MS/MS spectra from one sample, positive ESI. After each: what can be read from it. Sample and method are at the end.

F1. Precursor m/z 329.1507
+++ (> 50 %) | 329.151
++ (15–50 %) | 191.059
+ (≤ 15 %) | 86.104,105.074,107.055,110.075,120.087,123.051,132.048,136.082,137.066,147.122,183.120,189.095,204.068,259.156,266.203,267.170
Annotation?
Tentative composition C16H22N2NaO4+. Another ion of the same compound would help confirm this. Eluted at 221 s.

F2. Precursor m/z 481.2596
+++ (> 50 %) | 180.107 [C7H18NO2S+],356.246 [C19H34NO5+ (C2H7NO3S lost)],479.283,481.262 [C21H41N2O8S+ precursor]
++ (15–50 %) | 85.035,86.104,110.077,120.087,126.028,148.081 [C6H14NOS+],156.082 [C11H10N+],187.151 [C14H19+],207.119,231.164,251.107,357.245 [C20H37O3S+ (CH4N2O5 lost)],358.155 [C13H28NO8S+ (C8H13N lost)],479.222
What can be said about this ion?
Ion C21H41N2O8S+, likely [M+H]+ of C21H40N2O8S; structure open. Likely class: Fatty Acyls. This scan alone may not settle the call. (p = 0.88). Eluted at 232 s.
Ranked candidates for C21H40N2O8S [M+H]+: 0.18 C[N+](C)(C)CC(CC(=O)[O-])OC(=O)CCCCCCCCCCC(=O)NCCS(=O)(=O)O (in silico); 0.82 none of these

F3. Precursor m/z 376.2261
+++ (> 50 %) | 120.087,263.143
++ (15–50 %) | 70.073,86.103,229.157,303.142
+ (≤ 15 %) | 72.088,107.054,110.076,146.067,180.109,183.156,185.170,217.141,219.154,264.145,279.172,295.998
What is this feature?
Tentative composition C20H30N3O4+. This scan alone may not settle the call. Much of the strong signal is not assigned to this ion. Eluted at 223 s.

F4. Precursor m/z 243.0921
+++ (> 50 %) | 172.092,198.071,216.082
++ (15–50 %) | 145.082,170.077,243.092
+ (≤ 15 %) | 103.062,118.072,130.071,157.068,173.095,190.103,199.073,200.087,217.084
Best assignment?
Tentative composition C17H11N2+. May be an in-source fragment. Much of the strong signal is not assigned to this ion. Eluted at 227 s.

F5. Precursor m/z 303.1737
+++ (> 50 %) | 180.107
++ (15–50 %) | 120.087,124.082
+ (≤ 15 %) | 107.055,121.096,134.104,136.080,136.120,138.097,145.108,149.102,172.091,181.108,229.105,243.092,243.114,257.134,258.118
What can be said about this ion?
Tentative composition C17H23N2O3+. This scan alone may not settle the call. Much of the strong signal is not assigned to this ion. Eluted at 228 s.

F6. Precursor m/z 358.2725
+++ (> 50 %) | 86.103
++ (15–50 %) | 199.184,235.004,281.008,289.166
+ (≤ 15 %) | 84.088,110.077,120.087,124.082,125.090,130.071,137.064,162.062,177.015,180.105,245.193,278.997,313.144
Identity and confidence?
Tentative composition C18H36N3O4+. This scan alone may not settle the call. Much of the strong signal is not assigned to this ion. Eluted at 221 s.

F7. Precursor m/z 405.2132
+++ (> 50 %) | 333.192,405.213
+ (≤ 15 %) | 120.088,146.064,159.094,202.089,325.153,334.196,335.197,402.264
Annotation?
Ion C17H34NaO9+, likely [M+Na]+ of C17H34O9; structure open. (p = 0.83). Eluted at 224 s.
Ranked candidates for C17H34O9 [M+Na]+: 0.24 CCOCCOCCOCCOCCOCCOCCOCCC(=O)O; 0.76 none of these

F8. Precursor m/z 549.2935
+++ (> 50 %) | 146.087,259.170
++ (15–50 %) | 116.077,120.087,239.180 [C18H23+],263.143,287.164
+ (≤ 15 %) | 86.103,100.083,144.107,147.090,213.165 [C16H21+],241.159 [C17H21O+],260.172,264.148,267.174,288.168,434.232 [C22H32N3O6+ (C5H9NO2 lost)]
Annotation?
Tentative composition C27H41N4O8+. (p = 0.63). Eluted at 225 s.

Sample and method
Sample origin: Mus musculus
MS platform: impact
This injection: material: feces; infection phase: post; time: day 49 post-infection; treatment: Trypanosoma cruzi infection (CL+Luc); health: Chagas disease (infected); extract: 50% methanol; method: LC-MS C18 positive ESI, maXis Impact; latitude and longitude as deposited: 32.84 N, 117.26 W
Repository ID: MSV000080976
